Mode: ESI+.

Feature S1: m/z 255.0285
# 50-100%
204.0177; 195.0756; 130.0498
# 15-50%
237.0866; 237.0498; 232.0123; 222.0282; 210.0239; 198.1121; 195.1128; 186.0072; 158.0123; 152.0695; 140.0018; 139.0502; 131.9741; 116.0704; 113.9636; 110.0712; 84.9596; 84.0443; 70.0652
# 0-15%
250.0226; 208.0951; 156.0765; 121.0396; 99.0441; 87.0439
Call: By mass alone: 139.0502 C6H7N2O2+, 130.0498 C5H8NO3+, 116.0704 C5H10NO2+, 99.0441 C5H7O2+, 87.0439 C4H7O2+, 84.0443 C4H6NO+, 70.0652 C4H8N+. Often a marker: 84.0443 (glutamate or glutamine fragment), 70.0652 (proline immonium); isomers are possible. No confident formula. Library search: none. Retention time: 0.4 min.

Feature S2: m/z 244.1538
# 50-100%
244.1539 [C12H22NO4+ (precursor)]
# 15-50%
113.0344; 112.0504
# 0-15%
227.1051; 227.0656; 226.1436 [C12H20NO3+ loss of H2O]; 226.1199 [C12H18O4+•]; 226.1065; 209.0807; 203.0522; 193.0020; 185.0929; 181.0974; 181.0613; 142.0861 [C7H12NO2+ loss of C5H10O2]; 140.0704 [C7H10NO2+ loss of C5H12O2]; 134.0446 [C4H8NO4+ loss of C8H14]; 130.0497 [C5H8NO3+ loss of C7H14O]; 128.0706 [C6H10NO2+ loss of C6H12O2]; 116.0705 [C5H10NO2+ loss of C7H12O2]; 115.0864; 114.0548 [C5H8NO2+ loss of C7H14O2]; 99.0440 [C5H7O2+ loss of C7H15NO2]; 88.0755 [C4H10NO+ loss of C8H12O3]; 88.0392 [C3H6NO2+ loss of C9H16O2]; 84.0806 [C5H10N+ loss of C7H12O4]; 84.0443 [C4H6NO+ loss of C8H16O3]; 70.0651 [C4H8N+ loss of C8H14O4]
Call: Tentative composition C12H22NO4+. (p = 0.59). Retention time: 0.4 min.

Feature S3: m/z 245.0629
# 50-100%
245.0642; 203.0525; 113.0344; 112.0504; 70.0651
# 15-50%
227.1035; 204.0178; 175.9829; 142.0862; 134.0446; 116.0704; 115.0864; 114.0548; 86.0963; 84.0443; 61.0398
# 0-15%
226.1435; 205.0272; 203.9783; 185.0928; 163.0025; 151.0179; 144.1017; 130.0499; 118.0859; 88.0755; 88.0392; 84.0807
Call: Losses from the precursor: C2H2O to 203.0525. By mass alone: 114.0548 C5H8NO2+, 113.0344 C4H5N2O2+, 112.0504 C4H6N3O+, 88.0392 C3H6NO2+, 84.0443 C4H6NO+, 70.0651 C4H8N+. Often a marker: 84.0443 (glutamate or glutamine fragment), 70.0651 (proline immonium); isomers are possible. No confident formula. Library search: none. Retention time: 0.4 min.

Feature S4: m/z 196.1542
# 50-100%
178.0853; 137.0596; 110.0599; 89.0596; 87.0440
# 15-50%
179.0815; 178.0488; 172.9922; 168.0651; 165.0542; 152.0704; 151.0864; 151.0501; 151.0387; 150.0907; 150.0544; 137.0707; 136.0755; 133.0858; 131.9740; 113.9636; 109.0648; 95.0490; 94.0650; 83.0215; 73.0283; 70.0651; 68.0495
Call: Composition C8H22NO4+; not identified further. This scan alone may not settle the call. Retention time: 0.4 min.

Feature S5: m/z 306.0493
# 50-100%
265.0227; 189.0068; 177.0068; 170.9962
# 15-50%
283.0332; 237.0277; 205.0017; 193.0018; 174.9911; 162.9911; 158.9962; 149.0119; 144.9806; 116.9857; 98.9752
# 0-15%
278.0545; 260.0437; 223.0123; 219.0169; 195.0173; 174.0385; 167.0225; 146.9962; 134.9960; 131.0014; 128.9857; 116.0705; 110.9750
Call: Reads as metal adduct ion. (p = 0.81). Retention time: 0.3 min.

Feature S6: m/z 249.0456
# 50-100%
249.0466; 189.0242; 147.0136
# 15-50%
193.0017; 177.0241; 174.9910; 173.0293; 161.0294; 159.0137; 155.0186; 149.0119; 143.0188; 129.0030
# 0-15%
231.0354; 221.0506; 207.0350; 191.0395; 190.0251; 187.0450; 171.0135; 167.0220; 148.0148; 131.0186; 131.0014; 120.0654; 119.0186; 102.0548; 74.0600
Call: Losses from the precursor: H2O to 231.0354, CO to 221.0506, C2H2O to 207.0350, C2H4O2 to 189.0242. No confident formula. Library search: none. Retention time: 0.3 min.

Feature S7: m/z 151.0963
# 50-100%
89.0596 [C4H9O2+ loss of C2H6O2]
# 0-15%
151.0963 [C6H15O4+ (precursor)]; 133.0857; 132.1017; 128.0190; 123.0802; 107.0701; 90.0628; 88.0756
Call: Ion C6H15O4+, likely [M+H]+ of C6H14O4; structure open. This scan alone may not settle the call. (p = 0.93). Retention time: 0.4 min.
Chance of each structure for C6H14O4 [M+H]+: Triethylene glycol, OCCOCCOCCO: 0.47 | not listed: 0.53

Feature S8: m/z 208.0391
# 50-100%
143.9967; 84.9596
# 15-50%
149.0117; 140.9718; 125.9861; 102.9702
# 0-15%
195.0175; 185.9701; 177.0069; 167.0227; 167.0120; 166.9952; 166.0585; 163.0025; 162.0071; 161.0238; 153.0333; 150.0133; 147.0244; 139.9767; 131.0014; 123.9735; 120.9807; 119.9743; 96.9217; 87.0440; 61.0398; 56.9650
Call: Reads as inorganic or metal-containing ion. (p = 0.80). Retention time: 0.3 min.

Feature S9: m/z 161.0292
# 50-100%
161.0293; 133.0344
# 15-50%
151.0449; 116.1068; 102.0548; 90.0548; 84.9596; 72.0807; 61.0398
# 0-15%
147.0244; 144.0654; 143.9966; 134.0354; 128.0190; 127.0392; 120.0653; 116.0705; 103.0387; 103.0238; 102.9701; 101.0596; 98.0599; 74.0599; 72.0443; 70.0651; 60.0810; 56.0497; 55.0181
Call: Likely magnesium adduct ion: MgC4H9O5+. This scan alone may not settle the call. (p = 0.92). Retention time: 0.3 min.

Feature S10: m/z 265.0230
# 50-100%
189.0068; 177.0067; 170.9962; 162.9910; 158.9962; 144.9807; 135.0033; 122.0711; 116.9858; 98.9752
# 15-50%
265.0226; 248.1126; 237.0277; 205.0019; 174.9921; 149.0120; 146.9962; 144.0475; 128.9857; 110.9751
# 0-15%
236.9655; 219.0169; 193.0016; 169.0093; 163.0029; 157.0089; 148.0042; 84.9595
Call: Likely calcium adduct ion: CaC7H13O8+. This scan alone may not settle the call. (p = 0.95). Retention time: 0.3 min.

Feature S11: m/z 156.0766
# 50-100%
110.0711 [C5H8N3+ histidine immonium]
# 15-50%
156.0771 [C6H10N3O2+ (precursor)]; 110.0601
# 0-15%
139.0757; 138.0548; 137.0712; 128.0703; 115.0864; 114.0548 [C5H8NO2+ loss of CH2N2]; 113.0352 [C4H5N2O2+ loss of C2H5N]; 111.0807; 111.0745; 111.0442; 104.0304; 97.0647; 97.0394; 97.0284; 96.0443 [C5H6NO+ loss of CH4N2O]; 95.0602 [C5H7N2+ loss of CH3NO2]; 95.0491; 93.0698; 84.0443 [C4H6NO+ loss of C2H4N2O]; 83.0602; 82.0651; 81.0698; 70.0651; 68.0495; 56.9650
Call: Likely histidine, NC(Cc1c[nH]cn1)C(=O)O (C6H9N3O2, [M+H]+). Likely class: Carboxylic acids and derivatives. (p = 0.75). Retention time: 0.4 min.
Chance of each structure for C6H9N3O2 [M+H]+: histidine, NC(Cc1c[nH]cn1)C(=O)O: 0.75 | 2-(2-amino-1H-imidazol-5-yl)propanoic acid, CC(C(=O)O)c1cnc(N)[nH]1: 0.04 | not listed: 0.21

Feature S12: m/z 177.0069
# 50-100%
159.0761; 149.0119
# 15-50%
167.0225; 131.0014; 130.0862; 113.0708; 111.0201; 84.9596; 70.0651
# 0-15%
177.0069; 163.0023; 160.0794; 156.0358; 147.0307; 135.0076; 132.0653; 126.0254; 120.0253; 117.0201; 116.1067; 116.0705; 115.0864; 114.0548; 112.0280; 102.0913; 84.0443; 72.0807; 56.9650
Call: Reads as metal adduct ion. (p = 0.65). Retention time: 0.3 min.

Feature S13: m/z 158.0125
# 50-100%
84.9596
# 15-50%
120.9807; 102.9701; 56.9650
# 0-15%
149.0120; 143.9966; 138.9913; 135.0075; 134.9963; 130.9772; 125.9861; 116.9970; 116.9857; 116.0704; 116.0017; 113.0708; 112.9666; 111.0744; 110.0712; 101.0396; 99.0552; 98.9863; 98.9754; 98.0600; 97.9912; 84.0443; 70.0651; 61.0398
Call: Reads as inorganic or metal-containing ion. This scan alone may not settle the call. (p = 0.78). Retention time: 0.3 min.

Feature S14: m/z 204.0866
# 50-100%
158.1173; 140.0704 [C7H10NO2+ loss of CH2O2 + H2O]; 86.0963 [C5H12N+ loss of C3H2O5]
# 15-50%
186.0759 [C8H12NO4+ loss of H2O]; 168.0652 [C8H10NO3+ loss of 2 H2O]; 158.0810 [C7H12NO3+ loss of CH2O2]; 144.1017; 112.0755 [C6H10NO+ loss of C2H4O4]; 99.0439 [C5H7O2+ loss of C3H7NO3]; 60.0446 [C2H6NO+ loss of C6H8O4]
# 0-15%
204.0852 [C8H14NO5+ (precursor)]; 186.1108; 178.9999; 142.0861 [C7H12NO2+ loss of CH2O3]; 140.1067; 129.0544 [C6H9O3+ loss of C2H5NO2]; 111.0439 [C6H7O2+ loss of C2H7NO3]; 101.0596 [C5H9O2+ loss of C3H5NO3]; 98.0963 [C6H12N+ loss of C2H2O5]; 98.0600 [C5H8NO+ loss of C3H6O4]; 90.0547 [C3H8NO2+ loss of C5H6O3]; 88.0392 [C3H6NO2+ loss of C5H8O3]; 87.0439 [C4H7O2+ loss of C4H7NO3]; 86.0599 [C4H8NO+ loss of C4H6O4]; 84.0443 [C4H6NO+ loss of C4H8O4]; 76.0392 [C2H6NO2+ loss of C6H8O3]; 69.0698 [C5H9+ loss of C3H5NO5]; 61.0398
Call: Ion C8H14NO5+, likely [M+H]+ of C8H13NO5; structure open. (p = 0.97). Retention time: 0.5 min.

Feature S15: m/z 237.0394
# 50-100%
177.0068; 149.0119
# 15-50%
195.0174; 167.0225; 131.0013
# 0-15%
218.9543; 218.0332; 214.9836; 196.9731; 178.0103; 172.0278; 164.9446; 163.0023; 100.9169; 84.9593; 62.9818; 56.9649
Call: Reads as metal adduct ion. (p = 0.74). Retention time: 0.3 min.

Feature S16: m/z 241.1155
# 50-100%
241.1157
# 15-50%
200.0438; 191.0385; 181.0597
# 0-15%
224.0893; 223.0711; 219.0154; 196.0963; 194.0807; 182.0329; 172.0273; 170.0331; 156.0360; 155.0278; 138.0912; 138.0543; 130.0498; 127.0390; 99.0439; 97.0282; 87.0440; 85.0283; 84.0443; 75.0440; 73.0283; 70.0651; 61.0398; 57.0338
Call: Losses from the precursor: NH3 to 224.0893. By mass alone: 130.0498 C5H8NO3+, 99.0439 C5H7O2+, 87.0440 C4H7O2+, 85.0283 C4H5O2+, 84.0443 C4H6NO+, 75.0440 C3H7O2+, 73.0283 C3H5O2+, 70.0651 C4H8N+, 57.0338 C3H5O+. Often a marker: 84.0443 (glutamate or glutamine fragment), 70.0651 (proline immonium); isomers are possible. No confident formula. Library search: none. Retention time: 0.4 min.

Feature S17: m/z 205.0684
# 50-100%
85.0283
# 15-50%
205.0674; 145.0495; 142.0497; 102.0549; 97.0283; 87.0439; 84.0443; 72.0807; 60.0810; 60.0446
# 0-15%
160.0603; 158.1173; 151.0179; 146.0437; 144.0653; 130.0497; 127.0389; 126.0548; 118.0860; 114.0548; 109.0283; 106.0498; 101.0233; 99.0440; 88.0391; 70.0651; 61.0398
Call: By mass alone: 160.0603 C6H10NO4+, 130.0497 C5H8NO3+, 126.0548 C6H8NO2+, 114.0548 C5H8NO2+, 102.0549 C4H8NO2+, 88.0391 C3H6NO2+, 84.0443 C4H6NO+, 70.0651 C4H8N+, 60.0446 C2H6NO+. Often a marker: 84.0443 (glutamate or glutamine fragment); isomers are possible. No confident formula. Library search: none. Retention time: 0.4 min.

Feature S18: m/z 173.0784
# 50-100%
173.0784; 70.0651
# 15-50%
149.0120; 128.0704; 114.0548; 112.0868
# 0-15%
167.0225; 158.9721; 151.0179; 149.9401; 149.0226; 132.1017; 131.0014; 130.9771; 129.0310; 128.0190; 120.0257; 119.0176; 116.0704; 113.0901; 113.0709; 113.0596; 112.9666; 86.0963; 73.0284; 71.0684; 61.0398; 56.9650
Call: By mass alone: 128.0704 C6H10NO2+, 116.0704 C5H10NO2+, 114.0548 C5H8NO2+, 112.0868 C5H10N3+, 70.0651 C4H8N+. Often a marker: 70.0651 (proline immonium); isomers are possible. No confident formula. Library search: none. Retention time: 0.3 min.

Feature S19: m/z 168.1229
# 50-100%
151.0962 [C6H15O4+ loss of NH3]; 89.0595 [C4H9O2+ loss of C2H9NO2]
# 15-50%
141.0544
# 0-15%
152.0992; 151.0753; 151.0497; 150.0910; 150.0548; 144.9973; 140.0704; 133.0857 [C6H13O3+ loss of H2O + NH3]; 130.9816; 126.0547; 126.0309; 125.0595; 123.0803; 123.0550; 122.0600; 111.0439; 109.0647; 109.0283; 107.0701 [C4H11O3+ loss of C2H7NO]; 98.0599; 95.0854; 95.0490; 90.0629; 85.0647; 81.0698
Call: [M+NH4]+ of C6H14O4; best candidate, uncertain: Triethylene glycol, OCCOCCOCCO. (p = 0.68). Retention time: 0.4 min.
Chance of each structure for C6H14O4 [M+NH4]+: Triethylene glycol, OCCOCCOCCO: 0.68 | not listed: 0.32

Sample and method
Source given for the study: built environment
Instrument: Q Exactive
Setting: teaching building
Material: metal surface swab
Surface location: stair_handrail
Method: C18 positive ESI Q Exactive Plus
Extract: 50% ethanol
Project: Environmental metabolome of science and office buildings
Keywords: built environment
Repository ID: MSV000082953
